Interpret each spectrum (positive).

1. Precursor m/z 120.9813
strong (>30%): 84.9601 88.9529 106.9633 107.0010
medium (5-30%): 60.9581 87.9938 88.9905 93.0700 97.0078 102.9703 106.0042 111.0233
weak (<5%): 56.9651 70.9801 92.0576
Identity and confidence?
Precursor loses 2 H2O to 84.9601. RT = 22.1 min

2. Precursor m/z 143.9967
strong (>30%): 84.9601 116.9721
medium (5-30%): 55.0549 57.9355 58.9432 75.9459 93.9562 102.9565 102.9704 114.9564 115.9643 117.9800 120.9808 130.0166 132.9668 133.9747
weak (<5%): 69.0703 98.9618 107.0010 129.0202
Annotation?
Likely inorganic or metal-containing ion. RT = 22.0 min

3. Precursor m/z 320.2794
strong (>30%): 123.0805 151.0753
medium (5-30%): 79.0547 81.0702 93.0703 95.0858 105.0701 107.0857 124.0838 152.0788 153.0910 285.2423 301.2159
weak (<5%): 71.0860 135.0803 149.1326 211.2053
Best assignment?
A weak lead: MG 14:0, C17H34O4, [M+NH4]+. RT = 22.2 min.
Annotated peaks: 71.0860 C5H11+; 79.0547 C6H7+; 81.0702 C6H9+; 93.0703 C7H9+; 95.0858 C7H11+; 105.0701 C8H9+; 107.0857 C8H11+; 123.0805 C8H11O+; 135.0803 C9H11O+; 149.1326 C11H17+; 153.0910 C9H13O2+; 211.2053 C14H27O+; 285.2423 C17H33O3+

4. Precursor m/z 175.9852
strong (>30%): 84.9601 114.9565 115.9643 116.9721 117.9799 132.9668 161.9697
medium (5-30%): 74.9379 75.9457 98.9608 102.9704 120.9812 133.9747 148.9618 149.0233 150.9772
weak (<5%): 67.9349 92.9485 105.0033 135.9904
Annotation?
Likely inorganic or metal-containing ion. RT = 22.1 min

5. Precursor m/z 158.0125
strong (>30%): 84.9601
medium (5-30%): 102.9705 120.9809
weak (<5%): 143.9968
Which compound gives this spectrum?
Likely calcium adduct ion: CaC4H8NO3+. RT = 22.0 min

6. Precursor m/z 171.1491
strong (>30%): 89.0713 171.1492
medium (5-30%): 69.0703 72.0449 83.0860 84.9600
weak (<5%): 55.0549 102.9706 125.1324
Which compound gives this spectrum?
[M+H]+ of C9H18N2O; best candidate, uncertain: 3-Cyclohexyl-1,1-dimethylurea, CN(C)C(=O)NC1CCCCC1. RT = 22.1 min.
Annotated peaks: 55.0549 C4H7+; 69.0703 C5H9+; 72.0449 C3H6NO+; 83.0860 C6H11+; 89.0713 C3H9N2O+; 171.1492 C9H19N2O+ (precursor)
Candidates for C9H18N2O [M+H]+, with the chance of each: 3-Cyclohexyl-1,1-dimethylurea, CN(C)C(=O)NC1CCCCC1: 0.62; none of these: 0.38

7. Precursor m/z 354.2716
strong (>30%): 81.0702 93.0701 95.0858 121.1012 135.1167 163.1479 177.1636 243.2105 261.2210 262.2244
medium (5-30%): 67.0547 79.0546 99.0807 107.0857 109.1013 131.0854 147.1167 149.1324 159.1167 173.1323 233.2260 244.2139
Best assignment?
A weak lead: MG 18:3, C21H36O4, [M+H]+. The selected precursor is its M+1 isotope peak. RT = 22.0 min

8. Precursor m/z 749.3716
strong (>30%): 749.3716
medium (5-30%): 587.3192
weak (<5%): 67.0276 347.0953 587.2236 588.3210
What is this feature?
Tentative composition C37H58NaO14+. RT = 22.0 min.
Annotated peaks: 347.0953 C12H20NaO10+; 587.3192 C31H48NaO9+; 749.3716 C37H58NaO14+ (precursor)

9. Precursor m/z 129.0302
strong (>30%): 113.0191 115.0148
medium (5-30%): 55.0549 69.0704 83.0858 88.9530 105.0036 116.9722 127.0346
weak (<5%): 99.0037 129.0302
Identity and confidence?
No confident match or formula. RT = 22.2 min

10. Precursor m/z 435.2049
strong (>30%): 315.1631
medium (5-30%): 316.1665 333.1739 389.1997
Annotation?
Precursor loses CH2O2 to 389.1997. Tentative formulas, best first: C21H31N4O4S+ (score 0.14, explains 96%). RT = 22.0 min

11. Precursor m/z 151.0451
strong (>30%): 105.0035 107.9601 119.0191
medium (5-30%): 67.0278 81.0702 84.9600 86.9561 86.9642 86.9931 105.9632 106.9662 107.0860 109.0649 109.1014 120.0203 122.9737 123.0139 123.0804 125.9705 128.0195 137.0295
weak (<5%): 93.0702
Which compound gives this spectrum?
Precursor loses CH4O to 119.0191, C2H6O to 105.0035. RT = 22.2 min

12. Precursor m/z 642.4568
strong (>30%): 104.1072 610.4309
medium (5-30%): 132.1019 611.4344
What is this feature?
Precursor loses CH4O to 610.4309. Tentative formulas, best first: C35H64NO9+ (score 0.72, explains 85%). Under C35H64NO9+: fragment formulas: 610.4309 C34H60NO8+, 132.1019 C6H14NO2+, 104.1072 C5H14NO+. RT = 21.9 min

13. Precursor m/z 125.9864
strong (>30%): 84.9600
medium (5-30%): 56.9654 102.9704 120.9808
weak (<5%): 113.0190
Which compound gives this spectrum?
Likely calcium adduct ion: CaC3H4NO2+. RT = 22.1 min

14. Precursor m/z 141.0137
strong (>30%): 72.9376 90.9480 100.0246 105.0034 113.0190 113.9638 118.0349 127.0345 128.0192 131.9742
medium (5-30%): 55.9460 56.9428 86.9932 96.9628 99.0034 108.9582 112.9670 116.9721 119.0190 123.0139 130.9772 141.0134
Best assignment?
Likely inorganic or metal-containing ion. This scan alone may not settle the call. RT = 22.1 min

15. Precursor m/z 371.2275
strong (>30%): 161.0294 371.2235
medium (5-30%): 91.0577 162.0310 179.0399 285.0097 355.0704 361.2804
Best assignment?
Tentative composition C16H35O9+. This spectrum alone may not be enough to confirm it. RT = 22.2 min

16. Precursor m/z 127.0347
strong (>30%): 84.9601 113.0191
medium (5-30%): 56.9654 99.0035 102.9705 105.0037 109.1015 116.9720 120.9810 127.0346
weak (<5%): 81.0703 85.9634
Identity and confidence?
Precursor loses C2H4 to 99.0035. RT = 22.0 min

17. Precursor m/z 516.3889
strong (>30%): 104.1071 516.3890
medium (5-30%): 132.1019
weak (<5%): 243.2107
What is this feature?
Tentative composition C28H54NO7+. This spectrum alone may not be enough to confirm it. RT = 22.0 min.
Annotated peaks: 243.2107 C18H27+; 516.3890 C28H54NO7+ (precursor)

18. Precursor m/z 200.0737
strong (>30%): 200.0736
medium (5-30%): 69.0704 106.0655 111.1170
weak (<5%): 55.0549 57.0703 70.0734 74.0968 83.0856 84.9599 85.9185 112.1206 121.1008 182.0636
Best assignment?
Low-mass fragments fit 121.1008 C9H13+, 106.0655 C7H8N+, 83.0856 C6H11+, 74.0968 C4H12N+, 69.0704 C5H9+, 57.0703 C4H9+, 55.0549 C4H7+. RT = 22.2 min

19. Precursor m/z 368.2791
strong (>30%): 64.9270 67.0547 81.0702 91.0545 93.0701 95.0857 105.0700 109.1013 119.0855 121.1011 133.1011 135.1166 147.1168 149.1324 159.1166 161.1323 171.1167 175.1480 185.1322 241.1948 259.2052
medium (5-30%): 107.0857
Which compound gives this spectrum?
A weak lead: MG 18:4, C21H34O4, [M+NH4]+. RT = 21.9 min.
Annotated peaks: 67.0547 C5H7+; 81.0702 C6H9+; 91.0545 C7H7+; 93.0701 C7H9+; 95.0857 C7H11+; 105.0700 C8H9+; 107.0857 C8H11+; 109.1013 C8H13+; 119.0855 C9H11+; 121.1011 C9H13+; 133.1011 C10H13+; 135.1166 C10H15+; 147.1168 C11H15+; 149.1324 C11H17+; 159.1166 C12H15+; 161.1323 C12H17+; 171.1167 C13H15+; 175.1480 C13H19+; 185.1322 C14H17+; 241.1948 C18H25+; 259.2052 C18H27O+

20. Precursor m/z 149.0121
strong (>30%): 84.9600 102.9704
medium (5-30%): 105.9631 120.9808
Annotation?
Likely calcium adduct ion: CaC3H9O4+. RT = 21.9 min

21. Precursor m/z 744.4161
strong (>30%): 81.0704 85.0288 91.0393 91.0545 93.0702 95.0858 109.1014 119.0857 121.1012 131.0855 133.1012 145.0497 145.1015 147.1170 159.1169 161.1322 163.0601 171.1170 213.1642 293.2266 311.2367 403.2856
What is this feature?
Tentative composition C37H62NO14+. RT = 22.0 min.
Annotated peaks: 81.0704 C6H9+; 85.0288 C4H5O2+; 91.0393 C3H7O3+; 91.0545 C7H7+; 93.0702 C7H9+; 95.0858 C7H11+; 109.1014 C8H13+; 119.0857 C9H11+; 121.1012 C9H13+; 131.0855 C10H11+; 133.1012 C10H13+; 145.0497 C6H9O4+; 145.1015 C11H13+; 147.1170 C11H15+; 159.1169 C12H15+; 161.1322 C12H17+; 163.0601 C6H11O5+; 171.1170 C13H15+; 213.1642 C16H21+; 293.2266 C22H29+; 311.2367 C22H31O+; 403.2856 C25H39O4+

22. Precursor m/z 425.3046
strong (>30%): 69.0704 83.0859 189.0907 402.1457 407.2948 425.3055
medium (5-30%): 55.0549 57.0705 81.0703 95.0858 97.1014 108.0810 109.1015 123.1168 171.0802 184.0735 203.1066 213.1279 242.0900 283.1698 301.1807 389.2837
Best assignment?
Precursor loses H2O to 407.2948, 2 H2O to 389.2837. Low-mass fragments fit 123.1168 C9H15+, 109.1015 C8H13+, 108.0810 C7H10N+, 97.1014 C7H13+, 95.0858 C7H11+, 83.0859 C6H11+, 81.0703 C6H9+, 69.0704 C5H9+, 57.0705 C4H9+, 55.0549 C4H7+. RT = 22.0 min

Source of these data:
Organism or sample type: Pavona decussata
Mass spectrometer: ThermoTM Q-ExactiveTM mass spectrometer
Preparation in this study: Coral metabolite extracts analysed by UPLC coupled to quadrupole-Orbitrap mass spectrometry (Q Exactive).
Study design: Thermal stress bleaching of the coral Pavona decussata was modelled by heating aquarium water from 26 C to 35 C. Metabolite extracts were compared between groups by LC-MS.
This injection: material: coral
Data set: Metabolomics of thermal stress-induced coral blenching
